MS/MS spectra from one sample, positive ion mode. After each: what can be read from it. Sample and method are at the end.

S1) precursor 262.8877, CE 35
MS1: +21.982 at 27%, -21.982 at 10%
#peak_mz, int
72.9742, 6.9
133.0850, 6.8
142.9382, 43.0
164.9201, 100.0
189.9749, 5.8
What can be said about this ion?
Likely inorganic or metal-containing ion. A better scan would help confirm this. tR 12.6 min.

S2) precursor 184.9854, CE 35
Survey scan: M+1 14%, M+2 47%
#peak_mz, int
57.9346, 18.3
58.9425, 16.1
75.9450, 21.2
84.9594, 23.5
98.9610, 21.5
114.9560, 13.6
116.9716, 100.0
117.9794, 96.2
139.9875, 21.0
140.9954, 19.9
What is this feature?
Likely inorganic or metal-containing ion. tR 12.6 min.

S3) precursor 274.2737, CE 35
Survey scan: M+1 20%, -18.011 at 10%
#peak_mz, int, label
65.9527, 8.3, 
88.0754, 15.0, C4H10NO+
106.0858, 13.6, C4H12NO2+
127.9863, 9.7, 
274.2733, 100.0, C16H36NO2+ precursor
Identity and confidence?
Best ion formula, uncertain: C16H36NO2+. tR 12.6 min.
Ranked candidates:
Palmitic acid, CCCCCCCCCCCCCCCC(=O)O as [M+NH4]+: 0.30
Lauryldiethanolamine, CCCCCCCCCCCCN(CCO)CCO as [M+H]+: 0.24
something else: 0.46

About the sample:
MS platform: Obitrap ID-X Tribrid
Run details: method: HILIC, positive ESI, metabolomics; run type: blank
Study: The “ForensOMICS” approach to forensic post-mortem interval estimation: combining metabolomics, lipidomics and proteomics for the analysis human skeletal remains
